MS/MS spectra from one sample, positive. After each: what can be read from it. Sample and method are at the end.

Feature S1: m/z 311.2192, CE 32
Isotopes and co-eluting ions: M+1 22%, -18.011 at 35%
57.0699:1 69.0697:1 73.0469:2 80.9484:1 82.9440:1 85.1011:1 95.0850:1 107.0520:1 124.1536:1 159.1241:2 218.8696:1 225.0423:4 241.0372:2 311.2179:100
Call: Reads as siloxane background ion. Elutes at 989 s.

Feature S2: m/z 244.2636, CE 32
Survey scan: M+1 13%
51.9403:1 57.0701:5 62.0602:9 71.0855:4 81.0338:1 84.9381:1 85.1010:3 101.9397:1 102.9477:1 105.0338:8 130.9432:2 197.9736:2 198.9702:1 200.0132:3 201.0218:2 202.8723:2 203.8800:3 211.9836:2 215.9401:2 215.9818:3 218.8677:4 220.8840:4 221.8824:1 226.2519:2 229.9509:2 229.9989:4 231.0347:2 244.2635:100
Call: Ion C15H34NO+, likely [M+H]+ of C15H33NO; structure open. Elutes at 989 s.

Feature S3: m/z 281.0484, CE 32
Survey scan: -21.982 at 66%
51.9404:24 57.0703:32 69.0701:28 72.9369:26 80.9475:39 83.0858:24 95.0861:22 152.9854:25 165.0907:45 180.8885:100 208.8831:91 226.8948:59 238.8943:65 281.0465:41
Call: Reads as inorganic or metal-containing ion. Elutes at 989 s.

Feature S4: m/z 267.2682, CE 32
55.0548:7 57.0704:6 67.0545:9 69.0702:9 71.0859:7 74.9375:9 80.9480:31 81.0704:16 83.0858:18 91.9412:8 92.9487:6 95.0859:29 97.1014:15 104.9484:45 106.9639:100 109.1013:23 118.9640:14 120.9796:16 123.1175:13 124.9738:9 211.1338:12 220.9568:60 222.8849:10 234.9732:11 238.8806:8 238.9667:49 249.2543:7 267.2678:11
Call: Tentative composition C18H35O+. Some main peaks are unassigned, so the spectrum may be mixed. The spectrum may be mixed. Elutes at 988 s.

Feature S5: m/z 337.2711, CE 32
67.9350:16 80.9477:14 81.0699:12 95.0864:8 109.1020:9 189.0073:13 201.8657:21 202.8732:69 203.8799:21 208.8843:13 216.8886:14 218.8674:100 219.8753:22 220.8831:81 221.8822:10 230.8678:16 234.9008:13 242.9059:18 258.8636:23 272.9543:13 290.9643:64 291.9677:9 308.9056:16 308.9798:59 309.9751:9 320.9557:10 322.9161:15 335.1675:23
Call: Low-mass fragments fit 81.0699 C6H9+. The spectrum may be mixed. Elutes at 985 s.

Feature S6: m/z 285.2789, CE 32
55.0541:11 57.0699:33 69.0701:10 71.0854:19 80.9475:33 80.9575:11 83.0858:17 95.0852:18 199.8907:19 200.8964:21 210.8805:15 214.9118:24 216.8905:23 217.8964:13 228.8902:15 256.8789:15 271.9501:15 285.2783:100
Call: Composition C18H37O2+; not identified further. The spectrum may be mixed. Elutes at 988 s.

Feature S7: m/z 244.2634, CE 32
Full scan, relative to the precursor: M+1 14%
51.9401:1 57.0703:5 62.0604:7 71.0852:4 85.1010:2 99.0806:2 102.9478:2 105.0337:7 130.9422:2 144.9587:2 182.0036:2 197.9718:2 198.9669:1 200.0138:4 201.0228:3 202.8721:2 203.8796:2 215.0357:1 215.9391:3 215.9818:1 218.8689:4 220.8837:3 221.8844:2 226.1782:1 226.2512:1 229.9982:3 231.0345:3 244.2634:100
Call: Ion C15H34NO+, likely [M+H]+ of C15H33NO; structure open. Elutes at 983 s.

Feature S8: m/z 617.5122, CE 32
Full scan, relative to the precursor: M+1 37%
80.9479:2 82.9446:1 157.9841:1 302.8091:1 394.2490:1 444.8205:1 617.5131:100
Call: Reads as inorganic or metal-containing ion. Elutes at 987 s.

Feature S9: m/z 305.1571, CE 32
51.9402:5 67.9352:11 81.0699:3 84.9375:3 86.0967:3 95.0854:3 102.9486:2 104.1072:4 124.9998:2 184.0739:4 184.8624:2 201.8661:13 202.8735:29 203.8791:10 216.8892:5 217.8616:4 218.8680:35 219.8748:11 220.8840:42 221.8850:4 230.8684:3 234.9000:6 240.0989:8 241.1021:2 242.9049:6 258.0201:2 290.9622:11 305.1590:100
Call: Low-mass fragments fit 104.1072 C5H14NO+, 95.0854 C7H11+, 86.0967 C5H12N+, 81.0699 C6H9+. The spectrum may be mixed. Elutes at 983 s.

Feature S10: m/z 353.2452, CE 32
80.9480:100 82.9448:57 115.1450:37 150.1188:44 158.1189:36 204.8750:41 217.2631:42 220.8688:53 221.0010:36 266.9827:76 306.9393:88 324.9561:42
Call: Composition C22H34NaO2+; not identified further. Another ion of the same compound would help confirm this. The spectrum may be mixed. Elutes at 988 s.

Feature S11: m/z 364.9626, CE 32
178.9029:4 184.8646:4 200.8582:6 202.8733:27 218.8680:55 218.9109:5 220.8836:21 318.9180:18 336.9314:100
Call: Reads as inorganic or metal-containing ion. The spectrum may be mixed. Elutes at 986 s.

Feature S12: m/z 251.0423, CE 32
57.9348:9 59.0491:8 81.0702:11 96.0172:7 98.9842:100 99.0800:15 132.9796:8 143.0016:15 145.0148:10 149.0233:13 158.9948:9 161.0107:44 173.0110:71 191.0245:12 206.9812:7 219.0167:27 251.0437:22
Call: Reads as metal adduct ion. The spectrum may be mixed. Elutes at 985 s.

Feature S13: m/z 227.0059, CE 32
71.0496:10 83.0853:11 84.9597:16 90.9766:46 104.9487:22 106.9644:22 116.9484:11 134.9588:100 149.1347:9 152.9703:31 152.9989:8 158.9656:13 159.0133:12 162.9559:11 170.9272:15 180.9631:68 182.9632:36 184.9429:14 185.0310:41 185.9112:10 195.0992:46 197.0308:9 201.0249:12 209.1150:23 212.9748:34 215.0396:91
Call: Probably not a sample metabolite as such: nickel adduct ion, NiC6H12NO3Na+. The spectrum may be mixed. Elutes at 985 s.

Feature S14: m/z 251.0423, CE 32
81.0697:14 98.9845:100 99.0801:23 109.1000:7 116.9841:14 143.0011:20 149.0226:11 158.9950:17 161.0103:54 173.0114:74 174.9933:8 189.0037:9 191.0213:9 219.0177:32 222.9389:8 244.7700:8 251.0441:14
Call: Reads as metal adduct ion. The spectrum may be mixed. Elutes at 988 s.

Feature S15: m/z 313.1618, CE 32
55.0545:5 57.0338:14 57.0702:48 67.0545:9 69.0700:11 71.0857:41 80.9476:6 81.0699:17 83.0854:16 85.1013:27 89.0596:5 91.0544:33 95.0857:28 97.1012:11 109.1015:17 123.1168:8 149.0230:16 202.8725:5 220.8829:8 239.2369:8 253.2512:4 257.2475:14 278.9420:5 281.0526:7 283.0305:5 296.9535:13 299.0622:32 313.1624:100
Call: Low-mass fragments fit 123.1168 C9H15+, 109.1015 C8H13+, 97.1012 C7H13+, 95.0857 C7H11+, 91.0544 C7H7+, 89.0596 C4H9O2+, 85.1013 C6H13+, 83.0854 C6H11+, 81.0699 C6H9+, 71.0857 C5H11+, 69.0700 C5H9+, 67.0545 C5H7+, 57.0702 C4H9+, 57.0338 C3H5O+, 55.0545 C4H7+. The spectrum may be mixed. Elutes at 986 s.

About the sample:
Sample origin: Homo sapiens
MS platform: Thermo Q Exactive HF-X Orbitrap
Sample: birth outcome: Not-live birth; material: seminal plasma; clinical group: low semen quality; seminal quality: LSQ; chromatography: Reversed phase; Acquity UPLC HSS T3 C18 (100 x 2.1mm, 1.8um)
Data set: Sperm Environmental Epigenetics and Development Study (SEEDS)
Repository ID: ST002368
